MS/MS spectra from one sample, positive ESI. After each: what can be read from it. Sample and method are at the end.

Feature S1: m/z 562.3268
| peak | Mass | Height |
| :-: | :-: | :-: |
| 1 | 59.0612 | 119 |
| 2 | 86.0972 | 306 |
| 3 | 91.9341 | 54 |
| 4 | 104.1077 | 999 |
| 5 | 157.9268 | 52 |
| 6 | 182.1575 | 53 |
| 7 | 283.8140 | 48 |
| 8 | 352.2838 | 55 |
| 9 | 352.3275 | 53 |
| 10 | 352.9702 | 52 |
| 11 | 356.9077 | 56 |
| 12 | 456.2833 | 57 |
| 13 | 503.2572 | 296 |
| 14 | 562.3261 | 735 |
A weak lead: LPC 18:0, C26H54NO7P, [M+K]+. RT 5.1 min.
Assigned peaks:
  562.3261 C26H54KNO7P+ precursor
  503.2572 C23H45KO7P+ (loss of C3H9N)
  352.2838 C21H38NO3+
  104.1077 C5H14NO+
  86.0972 C5H12N+

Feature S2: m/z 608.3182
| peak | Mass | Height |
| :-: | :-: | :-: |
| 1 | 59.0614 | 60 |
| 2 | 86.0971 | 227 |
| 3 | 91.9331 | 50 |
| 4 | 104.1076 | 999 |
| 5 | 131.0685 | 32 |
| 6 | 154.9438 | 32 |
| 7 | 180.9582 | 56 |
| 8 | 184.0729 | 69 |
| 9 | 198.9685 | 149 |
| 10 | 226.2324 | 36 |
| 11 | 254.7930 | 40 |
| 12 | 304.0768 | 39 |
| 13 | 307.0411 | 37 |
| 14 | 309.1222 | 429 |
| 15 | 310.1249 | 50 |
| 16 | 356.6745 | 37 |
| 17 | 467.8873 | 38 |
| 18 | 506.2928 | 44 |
Tentative composition C28H51NO11P+. RT 5.1 min.
Chance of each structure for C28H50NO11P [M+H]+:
  2-(prostaglandin G2)-glycero-3-phosphocholine, CCCCCC(C=CC1C2CC(OO2)C1CC=CCCCC(=O)OC(CO)COP(=O)([O-])OCC[N+](C)(C)C)OO (0.25)
  CCCCCC(O)C=CC1C(O)CC(O)C1CC=CCC(=O)OC(COC(C)=O)COP(=O)([O-])OCC[N+](C)(C)C (0.06)
  CCCCCC(O)C=CC1C(O)CC(O)C1CC=CCC(=O)OCC(COP(=O)([O-])OCC[N+](C)(C)C)OC(C)=O (0.05)
  other (0.64)
Assigned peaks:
  506.2928 C24H45NO8P+ (loss of C4H6O3)
  309.1222 C15H19NO6+•
  184.0729 C5H15NO4P+
  104.1076 C5H14NO+
  86.0971 C5H12N+

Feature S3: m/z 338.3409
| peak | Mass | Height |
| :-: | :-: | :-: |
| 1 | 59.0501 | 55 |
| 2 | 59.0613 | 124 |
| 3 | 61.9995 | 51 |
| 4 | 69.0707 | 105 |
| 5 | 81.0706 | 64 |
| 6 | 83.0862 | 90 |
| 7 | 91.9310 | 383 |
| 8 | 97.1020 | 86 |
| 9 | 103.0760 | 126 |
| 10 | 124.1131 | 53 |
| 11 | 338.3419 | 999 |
Ion formula C22H44NO+; adduct and structure open. RT 5.1 min.

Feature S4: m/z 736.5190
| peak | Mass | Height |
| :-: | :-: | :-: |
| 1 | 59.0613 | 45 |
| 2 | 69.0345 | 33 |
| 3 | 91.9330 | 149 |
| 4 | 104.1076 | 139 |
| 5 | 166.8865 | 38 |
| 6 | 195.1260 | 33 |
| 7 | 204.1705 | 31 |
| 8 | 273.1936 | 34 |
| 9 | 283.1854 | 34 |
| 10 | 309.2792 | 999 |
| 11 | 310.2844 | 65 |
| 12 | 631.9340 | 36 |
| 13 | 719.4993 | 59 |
Tentative composition C38H74NO12+. RT 5.1 min.
Chance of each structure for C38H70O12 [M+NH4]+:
  CCCCCCCCC=CCCCCCCCC(=O)OCCOCCOCCOCCOCCOCCOCCOC(=O)CCCCC(=O)O (in silico) (0.17)
  other (0.83)
Assigned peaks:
  719.4993 C38H71O12+ (loss of NH3)
  309.2792 C20H37O2+

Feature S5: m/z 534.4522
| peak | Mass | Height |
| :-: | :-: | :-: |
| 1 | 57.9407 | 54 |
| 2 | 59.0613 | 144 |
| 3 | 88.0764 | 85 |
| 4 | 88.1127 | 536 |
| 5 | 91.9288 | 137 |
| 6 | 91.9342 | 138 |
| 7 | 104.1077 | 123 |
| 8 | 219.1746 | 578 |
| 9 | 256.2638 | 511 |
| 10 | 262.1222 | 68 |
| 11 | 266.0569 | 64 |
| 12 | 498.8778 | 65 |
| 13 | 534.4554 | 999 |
Tentative formulas, best first: C33H60NO4+ 0.82. Assuming C33H60NO4+: assigned ions: 256.2638 C16H34NO+, 219.1746 C15H23O+, 104.1077 C5H14NO+, 88.1127 C5H14N+, 88.0764 C4H10NO+. RT 5.1 min.

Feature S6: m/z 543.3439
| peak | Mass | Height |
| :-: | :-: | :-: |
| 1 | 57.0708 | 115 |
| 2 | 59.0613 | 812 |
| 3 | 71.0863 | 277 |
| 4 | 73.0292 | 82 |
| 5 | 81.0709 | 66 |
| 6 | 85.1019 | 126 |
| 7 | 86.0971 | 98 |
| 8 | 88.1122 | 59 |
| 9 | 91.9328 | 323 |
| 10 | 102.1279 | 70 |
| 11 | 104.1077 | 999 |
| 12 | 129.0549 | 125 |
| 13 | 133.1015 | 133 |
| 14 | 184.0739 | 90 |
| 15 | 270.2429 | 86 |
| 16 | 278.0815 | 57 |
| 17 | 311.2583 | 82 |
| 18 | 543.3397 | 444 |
Ion formula C27H53NaO7P+; adduct and structure open. Another ion of the same compound would help confirm this. Much of the strong signal is not assigned to this ion. RT 5.2 min.

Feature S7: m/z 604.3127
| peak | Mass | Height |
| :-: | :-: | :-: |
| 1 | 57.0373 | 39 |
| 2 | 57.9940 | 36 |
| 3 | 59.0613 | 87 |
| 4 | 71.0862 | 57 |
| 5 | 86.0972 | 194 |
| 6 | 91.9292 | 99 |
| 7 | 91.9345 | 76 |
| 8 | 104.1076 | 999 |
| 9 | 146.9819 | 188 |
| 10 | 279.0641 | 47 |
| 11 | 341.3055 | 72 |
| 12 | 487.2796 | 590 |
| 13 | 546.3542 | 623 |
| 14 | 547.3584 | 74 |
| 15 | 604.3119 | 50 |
By mass alone: 104.1076 C5H14NO+, 86.0972 C5H12N+, 71.0862 C5H11+, 59.0613 C2H7N2+. Possible markers: 104.1076 (choline), 86.0972 (leucine or isoleucine immonium). RT 5.2 min.

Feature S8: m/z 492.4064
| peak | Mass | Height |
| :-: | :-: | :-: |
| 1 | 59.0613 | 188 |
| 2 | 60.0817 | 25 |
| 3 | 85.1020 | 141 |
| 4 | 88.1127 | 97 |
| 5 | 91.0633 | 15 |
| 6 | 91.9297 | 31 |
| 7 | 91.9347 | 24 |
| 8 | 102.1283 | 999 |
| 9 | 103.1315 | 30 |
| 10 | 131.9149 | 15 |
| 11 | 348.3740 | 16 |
Tentative composition C30H54NO4+. RT 5.2 min.
Assigned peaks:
  102.1283 C6H16N+
  88.1127 C5H14N+
  85.1020 C6H13+

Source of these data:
Species: Homo sapiens
MS platform: Q-Exactive
Preparation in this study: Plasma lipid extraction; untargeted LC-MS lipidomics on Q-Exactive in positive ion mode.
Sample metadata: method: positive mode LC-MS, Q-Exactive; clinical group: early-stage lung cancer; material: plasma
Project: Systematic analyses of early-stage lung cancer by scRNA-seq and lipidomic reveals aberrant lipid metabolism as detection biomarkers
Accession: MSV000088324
